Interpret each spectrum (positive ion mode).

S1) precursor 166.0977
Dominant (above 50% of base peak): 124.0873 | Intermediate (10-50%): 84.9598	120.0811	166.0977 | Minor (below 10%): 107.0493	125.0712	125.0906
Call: Likely formula C8H11N3O ([M+H]+, ion C8H12N3O+). Observed at 399 s.
Peak formulas, by exact mass: m/z 166.0977 C8H12N3O+ (precursor); m/z 125.0712 C6H9N2O+; m/z 124.0873 C6H10N3+; m/z 107.0493 C7H7O+

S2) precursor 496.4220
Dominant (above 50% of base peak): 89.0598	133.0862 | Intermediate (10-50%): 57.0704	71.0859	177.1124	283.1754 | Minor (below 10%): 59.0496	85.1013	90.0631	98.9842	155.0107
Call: Tentatively 3,6,9,12,15,18-Hexaoxadotriacontan-1-ol, CCCCCCCCCCCCCCOCCOCCOCCOCCOCCOCCO or a related isomer (C26H54O7, [M+NH4]+). Class: Organooxygen compounds. Observed at 401 s.
Candidates for C26H54O7 [M+NH4]+, with the chance of each: 0.57 3,6,9,12,15,18-Hexaoxadotriacontan-1-ol, CCCCCCCCCCCCCCOCCOCCOCCOCCOCCOCCO; 0.43 none of these
Peak formulas, by exact mass: m/z 283.1754 C12H27O7+; m/z 85.1013 C6H13+; m/z 71.0859 C5H11+; m/z 59.0496 C3H7O+; m/z 57.0704 C4H9+

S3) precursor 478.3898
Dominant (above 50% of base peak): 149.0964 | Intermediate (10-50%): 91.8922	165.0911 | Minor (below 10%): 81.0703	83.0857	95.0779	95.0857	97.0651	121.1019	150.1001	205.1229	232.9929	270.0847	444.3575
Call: Tentatively 13'-carboxy-alpha-tocopherol, Cc1c(C)c2c(c(C)c1O)CCC(C)(CCCC(C)CCCC(C)CCCC(C)C(=O)O)O2 or a related isomer (C29H48O4, [M+NH4]+). Class: Prenol lipids. Observed at 401 s.
Candidates for C29H48O4 [M+NH4]+, with the chance of each: 0.51 13'-carboxy-alpha-tocopherol, Cc1c(C)c2c(c(C)c1O)CCC(C)(CCCC(C)CCCC(C)CCCC(C)C(=O)O)O2; 0.04 CCCC(Oc1c(C)c(C)c2c(c1C)CCC(C)(CCCC(C)CCCC(C)C)O2)C(=O)O; 0.03 Cc1c(O)cc2c(c1C)OC(C)(CCCC(C)C(CCC(C)CCCC(C)C)C(=O)O)CC2; 0.42 none of these
Peak formulas, by exact mass: m/z 205.1229 C13H17O2+; m/z 165.0911 C10H13O2+; m/z 149.0964 C10H13O+; m/z 121.1019 C9H13+; m/z 97.0651 C6H9O+; m/z 95.0857 C7H11+; m/z 83.0857 C6H11+; m/z 81.0703 C6H9+

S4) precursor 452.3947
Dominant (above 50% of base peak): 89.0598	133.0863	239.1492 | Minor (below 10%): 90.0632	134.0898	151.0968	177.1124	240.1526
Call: [M+NH4]+ of C24H50O6; probably CCCCCCCCCCCCCCOCCOCCOCCOCCOCCO or a near isomer. Observed at 396 s.
Candidates for C24H50O6 [M+NH4]+, with the chance of each: 0.75 CCCCCCCCCCCCCCOCCOCCOCCOCCOCCO; 0.25 none of these
Peak formulas, by exact mass: m/z 239.1492 C10H23O6+; m/z 151.0968 C6H15O4+

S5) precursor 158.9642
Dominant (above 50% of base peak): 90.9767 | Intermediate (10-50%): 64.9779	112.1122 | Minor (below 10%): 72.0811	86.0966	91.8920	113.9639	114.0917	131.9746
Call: Formula: undetermined. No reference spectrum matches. Observed at 396 s.

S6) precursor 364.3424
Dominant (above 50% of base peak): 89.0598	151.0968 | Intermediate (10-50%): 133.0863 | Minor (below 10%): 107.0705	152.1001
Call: Tentatively 2-[2-(2-tetradecoxyethoxy)ethoxy]ethanol, CCCCCCCCCCCCCCOCCOCCOCCO or a related isomer (C20H42O4, [M+NH4]+). Observed at 399 s.
Candidates for C20H42O4 [M+NH4]+, with the chance of each: 0.59 2-[2-(2-tetradecoxyethoxy)ethoxy]ethanol, CCCCCCCCCCCCCCOCCOCCOCCO; 0.41 none of these
Peak formulas, by exact mass: m/z 151.0968 C6H15O4+; m/z 107.0705 C4H11O3+

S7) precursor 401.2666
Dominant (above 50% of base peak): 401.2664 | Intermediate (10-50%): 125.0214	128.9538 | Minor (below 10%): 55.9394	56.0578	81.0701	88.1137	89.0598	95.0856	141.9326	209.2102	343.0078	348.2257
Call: Ion formula C23H38NaO4+; adduct and structure open. This scan alone may not settle the call. Observed at 393 s.

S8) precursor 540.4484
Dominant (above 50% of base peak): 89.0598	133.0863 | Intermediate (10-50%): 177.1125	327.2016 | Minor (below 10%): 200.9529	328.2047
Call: Tentatively CCCCCCCCCCCCCCOCCOCCOCCOCCOCCOCCOCCO or a related isomer (C28H58O8, [M+NH4]+). Class: Organooxygen compounds. Observed at 395 s.
Candidates for C28H58O8 [M+NH4]+, with the chance of each: 0.60 CCCCCCCCCCCCCCOCCOCCOCCOCCOCCOCCOCCO; 0.40 none of these
Peak formulas, by exact mass: m/z 327.2016 C14H31O8+

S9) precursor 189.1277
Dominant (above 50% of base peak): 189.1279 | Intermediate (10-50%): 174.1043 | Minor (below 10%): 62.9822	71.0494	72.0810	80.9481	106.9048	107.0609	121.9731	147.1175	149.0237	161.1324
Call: Likely formula C13H16O ([M+H]+, ion C13H17O+). Observed at 395 s.
Candidates for C13H16O [M+H]+, with the chance of each: 0.27 4-cyclopentylidene-2,6-dimethylcyclohexa-2,5-dien-1-one, CC1=CC(=C2CCCC2)C=C(C)C1=O; 0.08 1-(3-ethylcyclohepta-1,2,4,6-tetraen-1-yl)butan-1-one, CCCC(=O)C1=C=C(CC)C=CC=C1; 0.07 3-[(3E)-hexa-1,3,5-trien-3-yl]-2-methylcyclohex-2-en-1-one, C=CC=C(C=C)C1=C(C)C(=O)CCC1; 0.58 none of these
Peak formulas, by exact mass: m/z 189.1279 C13H17O+ (precursor); m/z 174.1043 C12H14O+•; m/z 161.1324 C12H17+; m/z 147.1175 C11H15+; m/z 71.0494 C4H7O+

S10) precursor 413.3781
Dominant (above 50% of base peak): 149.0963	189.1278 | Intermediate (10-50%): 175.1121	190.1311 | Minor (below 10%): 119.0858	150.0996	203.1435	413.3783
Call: Tentatively alpha-Tocopherol, Cc1c(C)c2c(c(C)c1O)CCC(C)(CCCC(C)CCCC(C)CCCC(C)C)O2 or a related isomer (C29H50O2, [M+H-H2O]+). Observed at 395 s.
Candidates, with the chance of each: 0.61 alpha-Tocopherol, Cc1c(C)c2c(c(C)c1O)CCC(C)(CCCC(C)CCCC(C)CCCC(C)C)O2 as [M+H-H2O]+; 0.04 2,5,7,8-tetramethyl-2-(4,8,12-trimethyltridecyl)chromene, Cc1cc(C)c2c(c1C)OC(C)(CCCC(C)CCCC(C)CCCC(C)C)C=C2 as [M+H]+ (in silico); 0.03 2-hexadecyl-2,5,7,8-tetramethyl-3,4-dihydrochromen-6-ol, CCCCCCCCCCCCCCCCC1(C)CCc2c(C)c(O)c(C)c(C)c2O1 as [M+H-H2O]+; 0.03 Cc1cc(C)c2c(c1C)OC(C)(CCCC(C)CCCC(C)CCCC(C)C)C(O)C2 as [M+H-H2O]+; 0.03 Cc1c(C)c2c(c(C)c1O)CC(C)(CCCC(C)CCCC(C)CCCC(C)C)OC2 as [M+H-H2O]+; 0.26 none of these
Peak formulas, by exact mass: m/z 413.3783 C29H49O+ (precursor); m/z 203.1435 C14H19O+; m/z 189.1278 C13H17O+; m/z 175.1121 C12H15O+; m/z 149.0963 C10H13O+; m/z 119.0858 C9H11+

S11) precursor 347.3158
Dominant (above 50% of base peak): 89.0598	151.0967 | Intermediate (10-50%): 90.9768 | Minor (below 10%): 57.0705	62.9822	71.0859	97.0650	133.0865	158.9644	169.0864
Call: [M+H]+ of C20H42O4; probably 2-[2-(2-tetradecoxyethoxy)ethoxy]ethanol, CCCCCCCCCCCCCCOCCOCCOCCO or a near isomer. Observed at 401 s.
Candidates for C20H42O4 [M+H]+, with the chance of each: 0.72 2-[2-(2-tetradecoxyethoxy)ethoxy]ethanol, CCCCCCCCCCCCCCOCCOCCOCCO; 0.28 none of these
Peak formulas, by exact mass: m/z 151.0967 C6H15O4+; m/z 97.0650 C6H9O+; m/z 71.0859 C5H11+; m/z 57.0705 C4H9+

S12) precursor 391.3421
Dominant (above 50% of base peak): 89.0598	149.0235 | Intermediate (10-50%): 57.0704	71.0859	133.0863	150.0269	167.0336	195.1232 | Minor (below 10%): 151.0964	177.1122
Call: Ion formula C22H47O5+; adduct and structure open. Observed at 400 s.
Peak formulas, by exact mass: m/z 195.1232 C8H19O5+; m/z 151.0964 C6H15O4+; m/z 71.0859 C5H11+; m/z 57.0704 C4H9+

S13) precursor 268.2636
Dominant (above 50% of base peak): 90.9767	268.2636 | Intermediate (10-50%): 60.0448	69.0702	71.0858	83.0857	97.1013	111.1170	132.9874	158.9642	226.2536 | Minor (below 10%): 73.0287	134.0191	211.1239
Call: Tentative composition C17H34NO+. This scan alone may not settle the call. Observed at 392 s.

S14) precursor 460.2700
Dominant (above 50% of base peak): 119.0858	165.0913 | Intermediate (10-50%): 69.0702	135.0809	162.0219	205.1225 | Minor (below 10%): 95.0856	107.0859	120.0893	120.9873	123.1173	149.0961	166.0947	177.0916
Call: Ion formula C26H38NO6+; adduct and structure open. This scan alone may not settle the call. Observed at 399 s.
Peak formulas, by exact mass: m/z 205.1225 C13H17O2+; m/z 177.0916 C11H13O2+; m/z 165.0913 C10H13O2+; m/z 149.0961 C10H13O+; m/z 135.0809 C9H11O+; m/z 123.1173 C9H15+; m/z 119.0858 C9H11+; m/z 107.0859 C8H11+; m/z 95.0856 C7H11+; m/z 69.0702 C5H9+

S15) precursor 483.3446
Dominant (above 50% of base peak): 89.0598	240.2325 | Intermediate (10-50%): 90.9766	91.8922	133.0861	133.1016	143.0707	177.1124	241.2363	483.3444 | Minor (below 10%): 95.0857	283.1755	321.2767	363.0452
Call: Likely formula C29H48O4 ([M+Na]+, ion C29H48NaO4+). Another ion of the same compound would help confirm this. Observed at 401 s.
Peak formulas, by exact mass: m/z 483.3444 C29H48NaO4+ (precursor); m/z 321.2767 C19H38NaO2+; m/z 143.0707 C7H11O3+; m/z 133.1016 C10H13+; m/z 95.0857 C7H11+

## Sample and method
Source: Homo sapiens
Acquired on: Q Exactive
Study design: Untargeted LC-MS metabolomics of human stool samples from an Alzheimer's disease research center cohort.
Material: stool
Project: U19 Stanford ADRC Samples
Accession: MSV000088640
